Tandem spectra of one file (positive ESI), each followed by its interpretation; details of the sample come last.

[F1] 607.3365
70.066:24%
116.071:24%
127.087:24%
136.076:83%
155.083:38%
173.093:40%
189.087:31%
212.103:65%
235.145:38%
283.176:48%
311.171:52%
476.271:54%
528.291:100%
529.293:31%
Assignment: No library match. Formula: undetermined. Fragments with one fitting formula: 127.087 C6H11N2O+, 116.071 C5H10NO2+, 70.066 C4H8N+. Commonly read as 70.066 (proline immonium), though other structures fit. tR 3.2 min.

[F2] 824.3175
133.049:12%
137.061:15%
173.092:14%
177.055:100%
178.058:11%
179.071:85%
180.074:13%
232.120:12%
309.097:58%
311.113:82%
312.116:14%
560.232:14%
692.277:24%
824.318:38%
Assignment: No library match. Formula: undetermined. Neutral losses: C5H8O4 to 692.277. Fragments with one fitting formula: 173.092 C7H13N2O3+. tR 3.0 min.

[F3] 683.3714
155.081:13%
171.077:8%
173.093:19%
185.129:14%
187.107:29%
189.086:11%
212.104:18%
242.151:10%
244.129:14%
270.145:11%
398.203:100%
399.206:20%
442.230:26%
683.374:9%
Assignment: Ion formula probably C28H52N8NaO10+. This ion alone may not settle the call. (p = 0.53). tR 3.2 min.
Annotated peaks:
683.374 C28H52N8NaO10+ precursor
212.104 C9H14N3O3+
189.086 C6H10N6Na+
185.129 C9H17N2O2+
173.093 C7H13N2O3+
171.077 C7H11N2O3+
155.081 C5H9N5O+•

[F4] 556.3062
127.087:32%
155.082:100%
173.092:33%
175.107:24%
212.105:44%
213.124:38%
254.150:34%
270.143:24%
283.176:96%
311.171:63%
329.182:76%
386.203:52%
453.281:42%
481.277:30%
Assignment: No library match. Formula: undetermined. Neutral losses: C2H5NO2 to 481.277. Fragments with one fitting formula: 173.092 C7H13N2O3+, 155.082 C7H11N2O2+, 127.087 C6H11N2O+. tR 3.0 min.

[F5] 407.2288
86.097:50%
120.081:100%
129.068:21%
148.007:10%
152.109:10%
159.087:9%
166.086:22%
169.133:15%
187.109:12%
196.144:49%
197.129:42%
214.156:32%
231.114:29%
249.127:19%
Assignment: [M+H]+ of C20H30N4O5; a weak lead is Gln-Leu-Phe, CC(C)CC(NC(=O)C(N)CCC(N)=O)C(=O)NC(Cc1ccccc1)C(=O)O or something close to it. Class: Polypeptides. (p = 0.52). tR 3.4 min.
Annotated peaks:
231.114 C13H15N2O2+
214.156 C10H20N3O2+
197.129 C10H17N2O2+
196.144 C10H18N3O+
187.109 C8H15N2O3+
166.086 C9H12NO2+
159.087 C5H11N4O2+
120.081 C8H10N+
86.097 C5H12N+

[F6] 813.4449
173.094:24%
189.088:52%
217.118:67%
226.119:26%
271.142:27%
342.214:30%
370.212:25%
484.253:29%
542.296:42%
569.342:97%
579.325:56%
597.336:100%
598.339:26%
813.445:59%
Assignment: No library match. Formula: undetermined. tR 3.3 min.

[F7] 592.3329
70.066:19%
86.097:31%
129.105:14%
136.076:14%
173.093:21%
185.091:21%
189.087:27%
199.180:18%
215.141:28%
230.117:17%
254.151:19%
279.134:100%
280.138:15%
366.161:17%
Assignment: Likely formula C29H45N5O8 ([M+H]+, ion C29H46N5O8+). A better scan would help confirm this. (p = 0.80). tR 3.3 min.
Annotated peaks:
254.151 C12H20N3O3+
230.117 C12H14N4O+•
215.141 C13H17N3+•
189.087 C7H13N2O4+
185.091 C6H11N5O2+•
173.093 C7H13N2O3+
136.076 C8H10NO+
86.097 C5H12N+
70.066 C4H8N+

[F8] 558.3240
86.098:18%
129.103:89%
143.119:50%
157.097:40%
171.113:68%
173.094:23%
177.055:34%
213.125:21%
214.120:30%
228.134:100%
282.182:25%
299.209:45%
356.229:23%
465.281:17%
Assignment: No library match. Formula: undetermined. Fragments with one fitting formula: 143.119 C7H15N2O+, 129.103 C6H13N2O+. tR 3.1 min.

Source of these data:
Organism: Acinonyx jubatus
Acquired on: maXis
Preparation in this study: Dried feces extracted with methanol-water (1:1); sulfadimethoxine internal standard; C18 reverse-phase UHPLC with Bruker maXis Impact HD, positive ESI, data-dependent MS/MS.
Sample: time: DAY 18; method: C18 positive ESI maXis; material: feces; health: healthy
Data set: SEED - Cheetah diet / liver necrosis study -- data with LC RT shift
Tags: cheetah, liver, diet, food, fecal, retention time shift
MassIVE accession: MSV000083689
